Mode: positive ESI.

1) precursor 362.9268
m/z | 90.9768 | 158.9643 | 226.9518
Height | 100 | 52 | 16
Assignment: Likely inorganic or metal-containing ion. tR 413 s.

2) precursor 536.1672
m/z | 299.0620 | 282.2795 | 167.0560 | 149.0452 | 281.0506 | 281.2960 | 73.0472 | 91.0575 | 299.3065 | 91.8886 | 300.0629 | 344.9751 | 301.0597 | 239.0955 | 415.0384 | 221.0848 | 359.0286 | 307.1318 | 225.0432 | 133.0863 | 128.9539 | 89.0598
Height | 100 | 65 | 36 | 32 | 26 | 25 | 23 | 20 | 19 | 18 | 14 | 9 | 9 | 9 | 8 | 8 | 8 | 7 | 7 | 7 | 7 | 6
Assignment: By mass alone: 133.0863 C6H13O3+, 89.0598 C4H9O2+. No formula scored well. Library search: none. tR 415 s.

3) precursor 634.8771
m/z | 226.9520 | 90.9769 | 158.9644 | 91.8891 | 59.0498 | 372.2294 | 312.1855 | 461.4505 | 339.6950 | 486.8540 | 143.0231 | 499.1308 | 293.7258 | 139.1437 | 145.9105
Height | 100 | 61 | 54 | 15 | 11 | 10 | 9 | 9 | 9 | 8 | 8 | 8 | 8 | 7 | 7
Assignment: Likely inorganic or metal-containing ion. tR 418 s.

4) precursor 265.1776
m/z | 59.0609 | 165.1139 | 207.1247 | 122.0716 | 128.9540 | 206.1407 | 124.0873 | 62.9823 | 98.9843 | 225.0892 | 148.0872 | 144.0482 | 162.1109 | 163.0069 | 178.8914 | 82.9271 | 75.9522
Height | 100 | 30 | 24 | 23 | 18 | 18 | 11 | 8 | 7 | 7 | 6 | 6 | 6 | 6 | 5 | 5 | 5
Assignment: By mass alone: 148.0872 C8H10N3+, 59.0609 C2H7N2+. Tentative formulas, best first: C12H21N6O+, score 0.34. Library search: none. tR 418 s.

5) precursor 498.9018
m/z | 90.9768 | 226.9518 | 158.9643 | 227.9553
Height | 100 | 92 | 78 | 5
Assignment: Probably not a sample metabolite as such: salt cluster ion, C7H3O10F6Na6+. tR 420 s.

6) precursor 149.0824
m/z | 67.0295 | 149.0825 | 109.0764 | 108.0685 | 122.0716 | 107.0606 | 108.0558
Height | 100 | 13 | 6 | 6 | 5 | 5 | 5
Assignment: Ion C7H9N4+, likely [M+H]+ of C7H8N4; structure open. tR 420 s.
Peak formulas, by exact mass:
- 67.0295 = C3H3N2+ (C4H6N2 lost)
- 107.0606 = C6H7N2+ (CH2N2 lost)
- 108.0558 = C5H6N3+ (C2H3N lost)
- 109.0764 = C6H9N2+ (CN2 lost)
- 122.0716 = C6H8N3+ (HCN lost)
- 149.0825 = precursor
Candidates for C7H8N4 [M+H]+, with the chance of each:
- (2,6-dimethylpyrimidin-4-yl)cyanamide, Cc1cc(NC#N)nc(C)n1 0.40
- (4,6-Dimethylpyrimidin-2-yl)cyanamide, Cc1cc(C)nc(NC#N)n1 0.14
- 5,7-dimethyl-[1,2,4]triazolo[1,5-a]pyrimidine, Cc1cc(C)n2ncnc2n1 0.10
- something else 0.36

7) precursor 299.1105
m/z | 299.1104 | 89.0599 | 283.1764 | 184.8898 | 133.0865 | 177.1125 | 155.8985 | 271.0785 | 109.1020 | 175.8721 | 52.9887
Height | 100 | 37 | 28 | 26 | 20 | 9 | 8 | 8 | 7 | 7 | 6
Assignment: Tentative composition C12H20NaO7+. tR 424 s.
Peak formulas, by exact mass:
- 89.0599 = C4H9O2+
- 109.1020 = C8H13+
- 133.0865 = C6H13O3+
- 177.1125 = C8H17O4+
- 271.0785 = C10H16NaO7+ (C2H4 lost)
- 299.1104 = precursor

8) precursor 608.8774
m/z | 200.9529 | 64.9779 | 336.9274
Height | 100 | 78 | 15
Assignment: Likely inorganic or metal-containing ion. tR 425 s.

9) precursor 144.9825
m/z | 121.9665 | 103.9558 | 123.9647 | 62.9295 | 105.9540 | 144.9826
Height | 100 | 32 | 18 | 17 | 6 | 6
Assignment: Likely inorganic or metal-containing ion. tR 426 s.

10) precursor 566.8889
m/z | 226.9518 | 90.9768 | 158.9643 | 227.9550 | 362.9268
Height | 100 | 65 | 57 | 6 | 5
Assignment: Likely inorganic or metal-containing ion. tR 428 s.

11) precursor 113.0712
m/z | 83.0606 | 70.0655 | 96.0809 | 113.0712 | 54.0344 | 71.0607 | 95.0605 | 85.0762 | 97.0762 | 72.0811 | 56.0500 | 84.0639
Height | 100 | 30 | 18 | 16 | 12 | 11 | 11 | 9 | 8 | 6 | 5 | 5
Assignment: Ion C5H9N2O+, likely [M+H]+ of C5H8N2O; structure open. tR 433 s.
Peak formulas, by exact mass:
- 54.0344 = C3H4N+ (C2H5NO lost)
- 56.0500 = C3H6N+ (C2H3NO lost)
- 70.0655 = C4H8N+ (HNCO lost)
- 71.0607 = C3H7N2+ (C2H2O lost)
- 83.0606 = C4H7N2+ (CH2O lost)
- 85.0762 = C4H9N2+ (CO lost)
- 95.0605 = C5H7N2+ (H2O lost)
- 113.0712 = precursor

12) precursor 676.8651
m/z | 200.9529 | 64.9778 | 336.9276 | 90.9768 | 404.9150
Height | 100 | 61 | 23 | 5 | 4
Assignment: Likely inorganic or metal-containing ion. tR 433 s.

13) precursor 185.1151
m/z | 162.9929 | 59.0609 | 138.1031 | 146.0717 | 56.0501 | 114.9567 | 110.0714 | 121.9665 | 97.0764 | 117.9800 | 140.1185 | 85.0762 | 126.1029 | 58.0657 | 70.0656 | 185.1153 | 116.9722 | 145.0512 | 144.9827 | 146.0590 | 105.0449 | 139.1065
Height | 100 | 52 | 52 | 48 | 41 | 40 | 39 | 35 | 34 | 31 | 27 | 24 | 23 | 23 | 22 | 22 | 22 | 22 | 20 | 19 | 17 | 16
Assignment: By mass alone: 140.1185 C7H14N3+, 110.0714 C5H8N3+. No formula scored well. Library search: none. tR 438 s.

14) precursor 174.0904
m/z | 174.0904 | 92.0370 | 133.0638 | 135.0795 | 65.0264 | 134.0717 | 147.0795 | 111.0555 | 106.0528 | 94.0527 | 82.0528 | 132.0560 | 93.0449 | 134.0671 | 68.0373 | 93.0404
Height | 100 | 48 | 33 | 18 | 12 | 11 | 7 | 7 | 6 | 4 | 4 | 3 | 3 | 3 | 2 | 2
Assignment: Losses from the precursor: HCN to 147.0795. No formula scored well. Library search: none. tR 439 s.

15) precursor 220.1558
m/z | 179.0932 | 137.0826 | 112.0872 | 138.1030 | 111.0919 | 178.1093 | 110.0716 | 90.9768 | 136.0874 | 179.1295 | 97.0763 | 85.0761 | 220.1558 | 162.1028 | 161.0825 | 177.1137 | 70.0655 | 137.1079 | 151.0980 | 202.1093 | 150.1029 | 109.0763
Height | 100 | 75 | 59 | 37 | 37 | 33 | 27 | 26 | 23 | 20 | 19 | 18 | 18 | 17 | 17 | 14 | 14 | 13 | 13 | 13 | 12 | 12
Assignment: Tentative composition C11H18N5+. tR 440 s.
Peak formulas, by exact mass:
- 70.0655 = C4H8N+
- 85.0761 = C4H9N2+
- 97.0763 = C5H9N2+
- 109.0763 = C6H9N2+
- 110.0716 = C5H8N3+
- 111.0919 = C6H11N2+
- 112.0872 = C5H10N3+
- 136.0874 = C7H10N3+ (C4H8N2 lost)
- 137.0826 = C6H9N4+ (C5H9N lost)
- 137.1079 = C8H13N2+ (C3H5N3 lost)
- 138.1030 = C7H12N3+ (C4H6N2 lost)
- 150.1029 = C8H12N3+ (C3H6N2 lost)
- 151.0980 = C7H11N4+ (C4H7N lost)
- 161.0825 = C8H9N4+ (C3H9N lost)
- 162.1028 = C9H12N3+ (C2H6N2 lost)
- 178.1093 = C8H12N5+ (C3H6 lost)
- 179.1295 = C9H15N4+ (C2H3N lost)
- 220.1558 = precursor

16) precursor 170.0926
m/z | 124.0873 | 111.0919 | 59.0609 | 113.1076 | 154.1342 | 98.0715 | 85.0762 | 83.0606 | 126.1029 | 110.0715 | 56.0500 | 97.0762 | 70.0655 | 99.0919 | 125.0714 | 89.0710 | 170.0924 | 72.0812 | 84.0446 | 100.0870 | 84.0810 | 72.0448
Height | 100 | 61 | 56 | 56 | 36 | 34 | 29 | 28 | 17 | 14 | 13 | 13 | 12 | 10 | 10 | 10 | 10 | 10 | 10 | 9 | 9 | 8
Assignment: Ion C7H12N3O2+, likely [M+H]+ of C7H11N3O2; structure open. tR 440 s.
Peak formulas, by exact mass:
- 56.0500 = C3H6N+
- 59.0609 = C2H7N2+
- 70.0655 = C4H8N+
- 72.0448 = C3H6NO+ (C4H6N2O lost)
- 72.0812 = C4H10N+ (C3H2N2O2 lost)
- 83.0606 = C4H7N2+ (C3H5NO2 lost)
- 84.0446 = C4H6NO+ (C3H6N2O lost)
- 84.0810 = C5H10N+ (C2H2N2O2 lost)
- 85.0762 = C4H9N2+ (C3H3NO2 lost)
- 89.0710 = C3H9N2O+ (C4H3NO lost)
- 97.0762 = C5H9N2+ (C2H3NO2 lost)
- 98.0715 = C4H8N3+ (C3H4O2 lost)
- 99.0919 = C5H11N2+ (C2HNO2 lost)
- 100.0870 = C4H10N3+ (C3H2O2 lost)
- 110.0715 = C5H8N3+ (C2H4O2 lost)
- 111.0919 = C6H11N2+ (CHNO2 lost)
- 124.0873 = C6H10N3+ (CH2O2 lost)
- 125.0714 = C6H9N2O+ (CH3NO lost)
- 126.1029 = C6H12N3+ (CO2 lost)
- 170.0924 = precursor
Candidates, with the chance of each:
- 1-Methyl-L-histidine, Cn1cnc(CC(N)C(=O)O)c1 as [M+H]+ 0.06
- 3-methylhistidine, C[n+]1c[nH]cc1CC(N)C(=O)O as [M+H]+ 0.06
- 2-(1H-imidazol-5-ylmethylamino)propanoic acid, CC(NCc1cnc[nH]1)C(=O)O as [M+H]+ 0.04
- something else 0.84

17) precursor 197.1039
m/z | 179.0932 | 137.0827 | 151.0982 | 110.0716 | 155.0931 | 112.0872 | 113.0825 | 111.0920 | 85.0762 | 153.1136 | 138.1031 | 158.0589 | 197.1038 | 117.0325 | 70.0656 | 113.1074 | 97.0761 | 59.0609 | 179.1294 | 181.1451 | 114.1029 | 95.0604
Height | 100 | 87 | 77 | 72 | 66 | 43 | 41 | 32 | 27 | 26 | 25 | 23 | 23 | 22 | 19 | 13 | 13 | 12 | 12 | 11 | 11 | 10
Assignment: Tentative composition C8H13N4O2+. tR 441 s.
Peak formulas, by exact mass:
- 59.0609 = C2H7N2+
- 70.0656 = C4H8N+
- 85.0762 = C4H9N2+
- 95.0604 = C5H7N2+
- 97.0761 = C5H9N2+
- 110.0716 = C5H8N3+ (C3H5NO2 lost)
- 111.0920 = C6H11N2+ (C2H2N2O2 lost)
- 112.0872 = C5H10N3+ (C3H3NO2 lost)
- 113.0825 = C4H9N4+ (C4H4O2 lost)
- 113.1074 = C6H13N2+ (C2N2O2 lost)
- 114.1029 = C5H12N3+ (C3HNO2 lost)
- 137.0827 = C6H9N4+ (C2H4O2 lost)
- 138.1031 = C7H12N3+ (CHNO2 lost)
- 151.0982 = C7H11N4+ (CH2O2 lost)
- 153.1136 = C7H13N4+ (CO2 lost)
- 155.0931 = C6H11N4O+ (C2H2O lost)
- 179.0932 = C8H11N4O+ (H2O lost)
- 197.1038 = precursor

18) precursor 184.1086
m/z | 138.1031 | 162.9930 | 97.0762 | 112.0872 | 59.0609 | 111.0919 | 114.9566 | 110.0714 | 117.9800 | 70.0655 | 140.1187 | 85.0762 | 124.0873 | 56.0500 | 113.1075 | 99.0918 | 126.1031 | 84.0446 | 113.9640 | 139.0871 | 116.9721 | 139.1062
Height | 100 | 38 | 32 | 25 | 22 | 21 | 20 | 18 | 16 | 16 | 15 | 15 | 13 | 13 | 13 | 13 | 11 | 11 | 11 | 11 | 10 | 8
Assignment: Ion C8H14N3O2+, likely [M+H]+ of C8H13N3O2; structure open. tR 441 s.
Peak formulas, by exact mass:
- 56.0500 = C3H6N+
- 59.0609 = C2H7N2+
- 70.0655 = C4H8N+
- 84.0446 = C4H6NO+
- 85.0762 = C4H9N2+ (C4H5NO2 lost)
- 97.0762 = C5H9N2+ (C3H5NO2 lost)
- 99.0918 = C5H11N2+ (C3H3NO2 lost)
- 110.0714 = C5H8N3+ (C3H6O2 lost)
- 111.0919 = C6H11N2+ (C2H3NO2 lost)
- 112.0872 = C5H10N3+ (C3H4O2 lost)
- 113.1075 = C6H13N2+ (C2HNO2 lost)
- 124.0873 = C6H10N3+ (C2H4O2 lost)
- 126.1031 = C6H12N3+ (C2H2O2 lost)
- 138.1031 = C7H12N3+ (CH2O2 lost)
- 139.0871 = C7H11N2O+ (CH3NO lost)
- 140.1187 = C7H14N3+ (CO2 lost)

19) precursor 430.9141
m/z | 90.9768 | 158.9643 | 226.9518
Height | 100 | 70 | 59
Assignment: Probably not a sample metabolite as such: salt cluster ion, C6H6O12Na7+. tR 443 s.

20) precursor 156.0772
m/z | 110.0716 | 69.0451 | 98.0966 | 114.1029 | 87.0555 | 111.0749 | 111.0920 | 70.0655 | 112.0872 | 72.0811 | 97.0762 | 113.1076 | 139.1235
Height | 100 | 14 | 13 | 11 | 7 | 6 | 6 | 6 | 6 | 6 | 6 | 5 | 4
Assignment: Tentatively histidine, NC(Cc1c[nH]cn1)C(=O)O (C6H9N3O2, [M+H]+). tR 443 s.
Peak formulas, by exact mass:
- 69.0451 = C3H5N2+ (C3H5NO2 lost)
- 70.0655 = C4H8N+ (C2H2N2O2 lost)
- 72.0811 = C4H10N+ (C2N2O2 lost)
- 87.0555 = C3H7N2O+ (C3H3NO lost)
- 97.0762 = C5H9N2+ (CHNO2 lost)
- 110.0716 = C5H8N3+ (CH2O2 lost)
- 112.0872 = C5H10N3+ (CO2 lost)
Candidates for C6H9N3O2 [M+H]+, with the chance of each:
- histidine, NC(Cc1c[nH]cn1)C(=O)O 0.63
- something else 0.37

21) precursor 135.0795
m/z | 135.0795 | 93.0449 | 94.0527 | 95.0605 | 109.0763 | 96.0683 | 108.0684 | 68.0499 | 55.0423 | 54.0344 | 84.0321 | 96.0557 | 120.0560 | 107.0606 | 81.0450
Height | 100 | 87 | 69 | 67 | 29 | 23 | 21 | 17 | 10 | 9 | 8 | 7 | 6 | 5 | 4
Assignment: Losses from the precursor: HCN to 108.0684. By mass alone: 107.0606 C6H7N2+, 96.0557 C4H6N3+, 95.0605 C5H7N2+, 93.0449 C5H5N2+, 68.0499 C4H6N+. No formula scored well. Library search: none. tR 445 s.

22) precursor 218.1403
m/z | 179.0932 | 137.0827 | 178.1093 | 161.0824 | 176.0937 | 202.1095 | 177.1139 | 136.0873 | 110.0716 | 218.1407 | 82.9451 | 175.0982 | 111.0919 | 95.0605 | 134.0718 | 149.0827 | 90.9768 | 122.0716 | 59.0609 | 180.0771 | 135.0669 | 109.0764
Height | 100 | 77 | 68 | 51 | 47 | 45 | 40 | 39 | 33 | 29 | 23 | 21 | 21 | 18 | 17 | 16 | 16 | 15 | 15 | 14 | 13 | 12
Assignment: Tentative composition C10H20NO4+. The call may need more than this one scan. tR 446 s.

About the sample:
Instrument: Q Exactive
Run type: blank
Method: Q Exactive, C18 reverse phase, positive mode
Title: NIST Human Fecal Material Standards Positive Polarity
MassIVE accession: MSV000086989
